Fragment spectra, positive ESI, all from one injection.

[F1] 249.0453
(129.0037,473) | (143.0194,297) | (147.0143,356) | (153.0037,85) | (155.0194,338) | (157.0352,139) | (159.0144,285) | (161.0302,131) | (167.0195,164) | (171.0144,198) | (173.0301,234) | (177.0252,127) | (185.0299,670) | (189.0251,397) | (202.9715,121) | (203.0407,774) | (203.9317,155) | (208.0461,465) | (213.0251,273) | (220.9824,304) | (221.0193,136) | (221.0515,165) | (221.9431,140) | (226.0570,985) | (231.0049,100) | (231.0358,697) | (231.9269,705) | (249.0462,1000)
Likely inorganic or metal-containing ion. A better scan would help confirm this. Eluted at 72 s.

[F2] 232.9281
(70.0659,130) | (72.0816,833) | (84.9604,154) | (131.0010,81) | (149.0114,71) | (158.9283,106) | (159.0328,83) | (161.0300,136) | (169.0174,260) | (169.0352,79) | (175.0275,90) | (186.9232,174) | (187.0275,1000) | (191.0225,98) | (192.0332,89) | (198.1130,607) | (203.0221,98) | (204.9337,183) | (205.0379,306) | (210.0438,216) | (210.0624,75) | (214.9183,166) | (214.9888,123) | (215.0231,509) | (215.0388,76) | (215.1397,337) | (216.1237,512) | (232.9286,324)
Likely inorganic or metal-containing ion. A better scan would help confirm this. Eluted at 73 s.

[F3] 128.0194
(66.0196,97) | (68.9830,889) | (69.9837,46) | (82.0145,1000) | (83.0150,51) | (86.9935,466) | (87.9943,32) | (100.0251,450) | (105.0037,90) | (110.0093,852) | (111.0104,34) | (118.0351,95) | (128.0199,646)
Probably not a sample metabolite as such: magnesium adduct ion, MgC3H6NO3+. Eluted at 72 s.

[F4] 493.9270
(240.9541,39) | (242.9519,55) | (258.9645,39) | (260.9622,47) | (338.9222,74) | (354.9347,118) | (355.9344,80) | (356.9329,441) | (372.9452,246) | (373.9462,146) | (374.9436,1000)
Likely inorganic or metal-containing ion. Eluted at 74 s.

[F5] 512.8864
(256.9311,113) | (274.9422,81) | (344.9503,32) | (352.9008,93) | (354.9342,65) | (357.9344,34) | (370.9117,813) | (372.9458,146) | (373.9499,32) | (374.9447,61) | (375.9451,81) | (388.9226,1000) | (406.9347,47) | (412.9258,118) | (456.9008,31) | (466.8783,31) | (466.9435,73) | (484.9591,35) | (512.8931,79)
Likely inorganic or metal-containing ion. Eluted at 72 s.

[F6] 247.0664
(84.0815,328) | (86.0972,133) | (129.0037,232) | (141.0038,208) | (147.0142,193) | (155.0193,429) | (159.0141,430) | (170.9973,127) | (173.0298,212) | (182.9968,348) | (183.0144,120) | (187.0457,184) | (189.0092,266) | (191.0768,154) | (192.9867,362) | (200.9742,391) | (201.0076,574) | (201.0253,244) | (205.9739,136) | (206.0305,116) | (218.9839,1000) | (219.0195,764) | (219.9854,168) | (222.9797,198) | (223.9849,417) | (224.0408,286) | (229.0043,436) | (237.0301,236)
Mass differences fit C2H6O to 201.0253, C2H4O2 to 187.0457. Eluted at 73 s.

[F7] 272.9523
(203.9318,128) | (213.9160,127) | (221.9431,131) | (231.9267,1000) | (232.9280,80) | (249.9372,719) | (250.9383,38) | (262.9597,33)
Likely inorganic or metal-containing ion. Eluted at 73 s.

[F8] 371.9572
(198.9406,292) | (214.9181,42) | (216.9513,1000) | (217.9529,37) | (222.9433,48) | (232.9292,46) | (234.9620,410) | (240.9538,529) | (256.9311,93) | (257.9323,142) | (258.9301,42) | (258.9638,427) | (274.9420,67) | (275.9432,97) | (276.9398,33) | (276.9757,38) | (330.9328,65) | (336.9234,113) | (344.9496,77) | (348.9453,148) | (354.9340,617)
Likely inorganic or metal-containing ion. Eluted at 74 s.

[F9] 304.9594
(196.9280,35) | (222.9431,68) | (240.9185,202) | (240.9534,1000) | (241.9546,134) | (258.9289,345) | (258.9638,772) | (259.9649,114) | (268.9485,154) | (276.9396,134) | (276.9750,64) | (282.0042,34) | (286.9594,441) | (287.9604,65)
Likely inorganic or metal-containing ion. Eluted at 74 s.

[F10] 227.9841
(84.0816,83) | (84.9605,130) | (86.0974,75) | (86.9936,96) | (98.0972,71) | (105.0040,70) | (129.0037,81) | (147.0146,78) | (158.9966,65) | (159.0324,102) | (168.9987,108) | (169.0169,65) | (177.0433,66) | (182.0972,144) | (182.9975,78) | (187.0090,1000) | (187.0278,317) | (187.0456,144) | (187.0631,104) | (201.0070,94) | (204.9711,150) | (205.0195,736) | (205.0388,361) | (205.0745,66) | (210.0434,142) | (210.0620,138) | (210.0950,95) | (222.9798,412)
Unknown. Eluted at 71 s.

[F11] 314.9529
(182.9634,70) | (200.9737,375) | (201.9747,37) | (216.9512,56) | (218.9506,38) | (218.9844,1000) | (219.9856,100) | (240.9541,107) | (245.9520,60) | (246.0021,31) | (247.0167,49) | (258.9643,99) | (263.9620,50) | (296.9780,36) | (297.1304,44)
Likely inorganic or metal-containing ion. Eluted at 72 s.

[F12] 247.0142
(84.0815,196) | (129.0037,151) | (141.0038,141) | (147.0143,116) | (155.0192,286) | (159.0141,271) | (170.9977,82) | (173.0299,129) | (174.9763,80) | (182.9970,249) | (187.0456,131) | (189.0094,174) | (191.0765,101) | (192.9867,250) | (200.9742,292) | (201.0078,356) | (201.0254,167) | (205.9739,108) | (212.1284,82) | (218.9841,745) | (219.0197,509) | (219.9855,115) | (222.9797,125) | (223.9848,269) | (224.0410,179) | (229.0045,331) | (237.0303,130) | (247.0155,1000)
Mass differences fit H2O to 229.0045, CO to 219.0197, C2H4 to 218.9841, C2H6O to 200.9742. Eluted at 73 s.

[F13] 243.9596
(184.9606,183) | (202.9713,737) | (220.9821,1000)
Likely inorganic or metal-containing ion. Eluted at 74 s.

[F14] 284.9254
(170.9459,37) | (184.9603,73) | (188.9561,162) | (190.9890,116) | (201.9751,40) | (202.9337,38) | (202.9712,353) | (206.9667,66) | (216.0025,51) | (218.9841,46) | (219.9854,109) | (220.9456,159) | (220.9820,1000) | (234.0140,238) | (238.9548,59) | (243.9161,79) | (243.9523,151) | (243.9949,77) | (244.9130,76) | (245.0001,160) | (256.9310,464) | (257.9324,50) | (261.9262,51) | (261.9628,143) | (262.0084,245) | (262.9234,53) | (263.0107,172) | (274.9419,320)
Likely inorganic or metal-containing ion. Eluted at 73 s.

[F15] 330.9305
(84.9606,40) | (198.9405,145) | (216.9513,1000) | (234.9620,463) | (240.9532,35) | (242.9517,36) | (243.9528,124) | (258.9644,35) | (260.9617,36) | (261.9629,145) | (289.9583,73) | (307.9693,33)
Likely inorganic or metal-containing ion. Eluted at 74 s.

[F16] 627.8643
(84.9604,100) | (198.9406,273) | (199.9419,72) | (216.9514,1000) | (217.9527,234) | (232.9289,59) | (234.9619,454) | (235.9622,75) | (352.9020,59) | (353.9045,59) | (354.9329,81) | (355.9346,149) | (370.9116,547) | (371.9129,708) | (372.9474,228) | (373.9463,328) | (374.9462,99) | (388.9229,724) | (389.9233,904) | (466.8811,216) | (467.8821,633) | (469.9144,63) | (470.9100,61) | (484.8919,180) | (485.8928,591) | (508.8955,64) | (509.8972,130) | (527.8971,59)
Likely inorganic or metal-containing ion. Eluted at 73 s.

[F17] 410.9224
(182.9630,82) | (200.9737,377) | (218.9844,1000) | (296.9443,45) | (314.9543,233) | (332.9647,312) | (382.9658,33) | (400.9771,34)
Likely inorganic or metal-containing ion. Eluted at 73 s.

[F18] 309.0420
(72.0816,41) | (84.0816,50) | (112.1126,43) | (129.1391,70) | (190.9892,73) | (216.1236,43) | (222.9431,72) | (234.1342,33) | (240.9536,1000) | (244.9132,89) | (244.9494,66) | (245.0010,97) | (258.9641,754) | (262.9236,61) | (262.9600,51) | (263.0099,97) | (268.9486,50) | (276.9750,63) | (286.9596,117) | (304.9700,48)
Low-mass fragments fit 84.0816 C5H10N+. Eluted at 74 s.

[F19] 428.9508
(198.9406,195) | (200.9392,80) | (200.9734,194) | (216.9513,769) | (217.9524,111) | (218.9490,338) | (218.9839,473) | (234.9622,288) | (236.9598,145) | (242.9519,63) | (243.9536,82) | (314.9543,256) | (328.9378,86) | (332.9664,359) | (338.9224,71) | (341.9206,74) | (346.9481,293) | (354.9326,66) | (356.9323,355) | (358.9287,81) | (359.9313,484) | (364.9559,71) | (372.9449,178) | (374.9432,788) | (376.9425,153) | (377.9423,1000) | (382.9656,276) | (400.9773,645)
Likely inorganic or metal-containing ion. Eluted at 71 s.

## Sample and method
Source given for the study: cereal vinegar sediment (food)
Acquired on: Q Exactive HF-X
Material: cereal vinegar sediment
Extract: 80% methanol
Method: positive mode, HSS T3, Q Exactive HF-X
Study: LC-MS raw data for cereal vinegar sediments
Keywords: cereal vinegar sediment, LC-MS
